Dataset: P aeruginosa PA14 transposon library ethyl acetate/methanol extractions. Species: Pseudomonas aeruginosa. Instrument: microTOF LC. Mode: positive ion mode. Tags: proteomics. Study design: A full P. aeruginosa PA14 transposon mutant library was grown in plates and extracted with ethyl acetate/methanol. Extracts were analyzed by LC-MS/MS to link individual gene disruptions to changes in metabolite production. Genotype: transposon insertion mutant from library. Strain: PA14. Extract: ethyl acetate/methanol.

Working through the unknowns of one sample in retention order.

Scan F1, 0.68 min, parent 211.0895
pk 84.9635 5; pk 110.0706 7; pk 133.9779 8; pk 134.9831 8; pk 140.9799 5; pk 148.0906 6; pk 167.0607 5 "C11H7N2+ (C2H4O lost)"; pk 168.0688 69; pk 169.0644 13 "C12H9O+ (CH2N2 lost)"; pk 172.0654 7; pk 183.0910 30 "C12H11N2+ (CO lost)"; pk 184.1019 9; pk 192.0627 6; pk 196.0634 40; pk 197.0630 23; pk 198.0716 5; pk 208.9762 5; pk 211.0874 100 "C13H11N2O+ (precursor)"
ID: [M+H]+ of C13H10N2O; best candidate, uncertain: Pyocyanin, C[n+]1c2ccccc2nc2c([O-])cccc21. (p = 0.58).
Candidates, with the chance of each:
- Pyocyanin, C[n+]1c2ccccc2nc2c([O-])cccc21 as [M+H]+ 0.58
- C[n+]1c2ccccc2nc2cc(O)ccc21 as [M]+ 0.08
- not listed 0.34

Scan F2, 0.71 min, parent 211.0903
pk 98.0640 7; pk 110.0748 8; pk 120.9815 9; pk 124.9787 9; pk 130.1254 12; pk 140.9800 7; pk 152.9466 7; pk 154.9475 7; pk 168.0679 100; pk 169.0656 12 "C12H9O+ (CH2N2 lost)"; pk 181.0766 20 "C12H9N2+ (CH2O lost)"; pk 182.0879 9; pk 183.0902 30 "C12H11N2+ (CO lost)"; pk 184.0949 16; pk 188.9659 8; pk 196.0642 60; pk 197.0710 15 "C12H9N2O+ (CH2 lost)"; pk 211.0892 70
ID: Likely Pyocyanin, C[n+]1c2ccccc2nc2c([O-])cccc21 (C13H10N2O, [M+H]+). Likely class: Diazanaphthalenes. (p = 0.86).
Candidates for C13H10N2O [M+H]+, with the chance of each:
- Pyocyanin, C[n+]1c2ccccc2nc2c([O-])cccc21 0.86
- not listed 0.14

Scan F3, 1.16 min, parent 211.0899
pk 69.0719 6; pk 83.0591 8; pk 142.0491 11; pk 146.0577 8; pk 153.0728 8; pk 156.0841 8; pk 158.9721 8; pk 167.0608 5 "C11H7N2+ (C2H4O lost)"; pk 168.0674 49; pk 179.1263 5; pk 182.0901 8; pk 183.0895 30 "C12H11N2+ (CO lost)"; pk 184.0933 13; pk 186.9500 6; pk 196.0625 26; pk 197.0683 19; pk 211.0862 100 "C13H11N2O+ (precursor)"
ID: Likely Pyocyanin, C[n+]1c2ccccc2nc2c([O-])cccc21 (C13H10N2O, [M+H]+). (p = 0.71).
Candidates, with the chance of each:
- Pyocyanin, C[n+]1c2ccccc2nc2c([O-])cccc21 as [M+H]+ 0.71
- C[n+]1c2ccccc2nc2cc(O)ccc21 as [M]+ 0.09
- not listed 0.20

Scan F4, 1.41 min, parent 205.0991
pk 89.0416 6; pk 106.0665 7 "C7H8N+ (C4H5NO2 lost)"; pk 115.0558 20 "C9H7+ (C2H6N2O2 lost)"; pk 117.0579 34; pk 118.0669 49 "C8H8N+ (C3H5NO2 lost)"; pk 124.9717 8; pk 130.0674 15; pk 132.9032 6; pk 143.0720 36; pk 144.0795 17 "C10H10N+ (CH3NO2 lost)"; pk 146.0598 100 "C9H8NO+ (C2H5NO lost)"; pk 155.0699 8; pk 156.9695 14; pk 170.0598 25 "C11H8NO+ (H2O + NH3 lost)"; pk 171.0639 8; pk 174.0446 6; pk 174.9961 8; pk 180.0320 7
ID: [M+H]+ of C11H12N2O2; best candidate, uncertain: Tryptophan, NC(Cc1c[nH]c2ccccc12)C(=O)O. This scan alone may not settle the call. (p = 0.64).
Candidates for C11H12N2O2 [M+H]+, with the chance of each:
- Tryptophan, NC(Cc1c[nH]c2ccccc12)C(=O)O 0.64
- not listed 0.36

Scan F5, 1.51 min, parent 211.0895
pk 86.0953 5; pk 99.0004 7; pk 106.9610 9; pk 131.0652 10; pk 138.1265 5; pk 142.9818 11; pk 155.1540 6; pk 159.9623 5; pk 168.0699 100; pk 169.0689 10; pk 174.9877 6; pk 183.0923 60 "C12H11N2+ (CO lost)"; pk 186.9999 8; pk 196.0601 27; pk 196.9433 5; pk 197.0727 15 "C12H9N2O+ (CH2 lost)"; pk 206.9835 10
ID: Best ion formula, uncertain: C13H11N2O+. This scan alone may not settle the call. (p = 0.51).
Candidates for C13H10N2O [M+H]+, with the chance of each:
- Pyocyanin, C[n+]1c2ccccc2nc2c([O-])cccc21 0.41
- not listed 0.59

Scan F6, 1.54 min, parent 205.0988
pk 91.0554 16 "C7H7+ (C4H6N2O2 lost)"; pk 105.0447 6 "C6H5N2+ (C5H8O2 lost)"; pk 115.0560 36 "C9H7+ (C2H6N2O2 lost)"; pk 116.0611 8; pk 116.9393 6; pk 117.0642 16 "C4H9N2O2+ (C7H4 lost)"; pk 118.0666 100 "C8H8N+ (C3H5NO2 lost)"; pk 119.0664 17; pk 130.0632 16 "C9H8N+ (C2H5NO2 lost)"; pk 132.0833 19; pk 142.0643 11 "C10H8N+ (CH5NO2 lost)"; pk 143.0729 42; pk 144.0821 45 "C10H10N+ (CH3NO2 lost)"; pk 146.0604 66 "C9H8NO+ (C2H5NO lost)"; pk 159.0901 41 "C10H11N2+ (CH2O2 lost)"; pk 170.0602 30 "C11H8NO+ (H2O + NH3 lost)"; pk 171.0553 7 "C10H7N2O+ (CH6O lost)"; pk 188.0715 34 "C11H10NO2+ (NH3 lost)"
ID: [M+H]+ of C11H12N2O2; best candidate, uncertain: Tryptophan, NC(Cc1c[nH]c2ccccc12)C(=O)O. (p = 0.69).
Candidates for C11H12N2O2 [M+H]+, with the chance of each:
- Tryptophan, NC(Cc1c[nH]c2ccccc12)C(=O)O 0.69
- not listed 0.31

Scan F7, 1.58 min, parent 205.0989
pk 91.0535 15 "C7H7+ (C4H6N2O2 lost)"; pk 115.0547 45 "C9H7+ (C2H6N2O2 lost)"; pk 116.0571 19; pk 117.0605 20; pk 118.0678 100; pk 119.0721 10; pk 130.0683 29; pk 132.0790 31 "C9H10N+ (piece *Cc1c[nH]c2ccccc12)"; pk 133.0811 17; pk 142.0651 36 "C10H8N+ (CH5NO2 lost)"; pk 143.0729 75; pk 144.0814 62 "C10H10N+ (CH3NO2 lost)"; pk 145.0875 13; pk 146.0618 91 "C9H8NO+ (C2H5NO lost)"; pk 147.0627 22; pk 159.0890 17; pk 170.0574 24; pk 188.0699 10 "C11H10NO2+ (NH3 lost)"
ID: Likely Tryptophan, NC(Cc1c[nH]c2ccccc12)C(=O)O (C11H12N2O2, [M+H]+). (p = 0.71).
Candidates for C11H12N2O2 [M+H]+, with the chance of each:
- Tryptophan, NC(Cc1c[nH]c2ccccc12)C(=O)O 0.71
- not listed 0.29

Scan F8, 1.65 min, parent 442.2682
pk 86.0981 15 "C5H12N+"; pk 133.0649 7 "C9H9O+"; pk 141.1033 8 "C7H13N2O+"; pk 147.0765 8 "C5H11N2O3+"; pk 185.1631 25; pk 188.0778 14 "C5H10N5O3+"; pk 189.0451 9; pk 213.0888 60; pk 230.1160 100; pk 231.1164 17; pk 232.1130 7 "C17H14N+"; pk 244.1286 22 "C10H18N3O4+ (C10H18N2O2 lost)"; pk 245.1256 8 "C9H17N4O4+ (C11H19NO2 lost)"; pk 249.0733 7; pk 287.0794 8; pk 369.8716 10; pk 374.1376 9; pk 410.3849 9
ID: Likely formula C20H35N5O6 ([M+H]+, ion C20H36N5O6+). This scan alone may not settle the call. (p = 0.80)

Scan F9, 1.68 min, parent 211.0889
pk 84.9577 5; pk 102.9714 5; pk 132.0594 5; pk 141.0634 2; pk 143.0538 3; pk 154.0603 3; pk 168.0690 76; pk 169.0732 13; pk 174.9877 3; pk 177.0596 3; pk 181.0694 4; pk 182.0839 4; pk 183.0912 37 "C12H11N2+ (CO lost)"; pk 184.0948 3; pk 196.0637 36; pk 197.0698 9; pk 198.0720 4; pk 211.0865 100 "C13H11N2O+ (precursor)"
ID: Likely Pyocyanin, C[n+]1c2ccccc2nc2c([O-])cccc21 (C13H10N2O, [M+H]+). Likely class: Diazanaphthalenes. (p = 0.88).
Candidates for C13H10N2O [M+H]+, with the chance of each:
- Pyocyanin, C[n+]1c2ccccc2nc2c([O-])cccc21 0.88
- not listed 0.12

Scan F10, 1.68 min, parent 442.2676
pk 147.0775 12 "C5H11N2O3+"; pk 185.1620 8; pk 213.0961 10; pk 230.1130 100 "C9H16N3O4+"; pk 231.1136 6; pk 244.1302 12 "C10H18N3O4+ (C10H18N2O2 lost)"; pk 247.1015 3
ID: Likely formula C20H35N5O6 ([M+H]+, ion C20H36N5O6+). This scan alone may not settle the call. (p = 0.72).
Candidates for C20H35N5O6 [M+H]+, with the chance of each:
- CCC(C)C(N)C(=O)NC(C(=O)N1CCCC1C(=O)NC(CC(N)=O)C(=O)O)C(C)C (in silico) 0.08
- CC(C)CC(N)C(=O)NC(C(=O)N1CCCC1C(=O)NC(CC(N)=O)C(=O)O)C(C)C (in silico) 0.04
- not listed 0.88

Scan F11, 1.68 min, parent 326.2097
pk 70.0682 13; pk 86.1044 7; pk 116.0795 8; pk 117.0015 9; pk 163.0160 7; pk 168.1172 7; pk 172.0407 7 "C10H6NO2+ (C6H22N2O2 lost)"; pk 183.1499 11 "C10H19N2O+ (C6H9NO3 lost)"; pk 196.0766 8; pk 212.9563 8; pk 213.1235 100 "C10H17N2O3+ (C6H11NO lost)"; pk 214.1304 23; pk 215.1182 13 "C13H15N2O+ (C3H13NO3 lost)"; pk 221.1052 8; pk 223.0905 6; pk 241.0213 7; pk 271.1185 7; pk 312.8397 9
ID: Best ion formula, uncertain: C16H28N3O4+. (p = 0.58).
Candidates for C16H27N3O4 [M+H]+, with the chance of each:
- Ile-Pro-Pro, CCC(C)C(N)C(=O)N1CCCC1C(=O)N1CCCC1C(=O)O 0.38
- Leu-Pro-Pro, CC(C)CC(N)C(=O)N1CCCC1C(=O)N1CCCC1C(=O)O 0.13
- not listed 0.49

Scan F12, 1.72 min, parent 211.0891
pk 168.0691 71; pk 169.0721 10; pk 182.0801 3; pk 183.0924 29 "C12H11N2+ (CO lost)"; pk 184.0954 10; pk 196.0638 33; pk 197.0693 10; pk 211.0875 100 "C13H11N2O+ (precursor)"
ID: Likely Pyocyanin, C[n+]1c2ccccc2nc2c([O-])cccc21 (C13H10N2O, [M+H]+). Likely class: Diazanaphthalenes. (p = 0.90).
Candidates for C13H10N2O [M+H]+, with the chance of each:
- Pyocyanin, C[n+]1c2ccccc2nc2c([O-])cccc21 0.90
- not listed 0.10

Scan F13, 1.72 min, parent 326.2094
pk 70.0675 21; pk 86.0987 15; pk 87.0919 9 "C4H11N2+"; pk 116.0728 14; pk 138.9594 9; pk 183.1501 19 "C10H19N2O+ (C6H9NO3 lost)"; pk 186.9653 6; pk 187.0786 7; pk 191.1193 7 "C11H15N2O+ (C5H13NO3 lost)"; pk 197.1225 8; pk 213.1258 100; pk 214.1234 9 "C14H16NO+ (C2H12N2O3 lost)"; pk 215.1186 7 "C13H15N2O+ (C3H13NO3 lost)"; pk 226.0615 14; pk 234.0567 9; pk 238.1211 7 "C11H16N3O3+ (C5H12O lost)"; pk 284.9561 7; pk 292.1019 8
ID: Best ion formula, uncertain: C16H28N3O4+. (p = 0.61).
Candidates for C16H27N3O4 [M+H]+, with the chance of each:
- Ile-Pro-Pro, CCC(C)C(N)C(=O)N1CCCC1C(=O)N1CCCC1C(=O)O 0.33
- Leu-Pro-Pro, CC(C)CC(N)C(=O)N1CCCC1C(=O)N1CCCC1C(=O)O 0.21
- not listed 0.46

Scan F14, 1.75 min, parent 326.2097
pk 70.0661 19 "C4H8N+"; pk 98.0642 8; pk 116.0727 10; pk 132.0815 5 "C9H10N+ (C7H18N2O4 lost)"; pk 138.0667 5 "C6H8N3O+ (C10H20O3 lost)"; pk 182.0819 5 "C9H12NO3+ (C7H16N2O lost)"; pk 183.9358 5; pk 190.0632 5; pk 192.0678 7; pk 206.0908 6; pk 213.1236 100 "C10H17N2O3+ (C6H11NO lost)"; pk 214.1268 12; pk 225.1170 7; pk 248.0886 6; pk 252.1511 5; pk 255.0745 5; pk 267.9166 6; pk 289.1027 7
ID: Best ion formula, uncertain: C16H28N3O4+. (p = 0.58).
Candidates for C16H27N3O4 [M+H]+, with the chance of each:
- Ile-Pro-Pro, CCC(C)C(N)C(=O)N1CCCC1C(=O)N1CCCC1C(=O)O 0.38
- Leu-Pro-Pro, CC(C)CC(N)C(=O)N1CCCC1C(=O)N1CCCC1C(=O)O 0.14
- not listed 0.48

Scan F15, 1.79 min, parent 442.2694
pk 70.0667 9 "C4H8N+"; pk 86.0969 10 "C5H12N+"; pk 130.0521 4; pk 133.0608 4; pk 147.0771 9 "C5H11N2O3+"; pk 173.1277 13 "C8H17N2O2+"; pk 183.1479 3; pk 185.1670 19; pk 197.1262 4; pk 213.0873 20 "C9H13N2O4+"; pk 227.1031 7 "C10H15N2O4+"; pk 230.1137 100 "C9H16N3O4+"; pk 231.1131 9 "C13H15N2O2+"; pk 233.0680 28 "C10H9N4O3+"; pk 234.0732 8; pk 244.1293 58 "C10H18N3O4+ (C10H18N2O2 lost)"; pk 245.1333 5
ID: Likely formula C20H35N5O6 ([M+H]+, ion C20H36N5O6+). (p = 0.84).
Candidates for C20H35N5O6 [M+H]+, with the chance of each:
- CCC(C)C(N)C(=O)NC(C(=O)N1CCCC1C(=O)NC(CC(N)=O)C(=O)O)C(C)C (in silico) 0.06
- CC(C)CC(N)C(=O)NC(C(=O)N1CCCC1C(=O)NC(CC(N)=O)C(=O)O)C(C)C (in silico) 0.04
- not listed 0.90
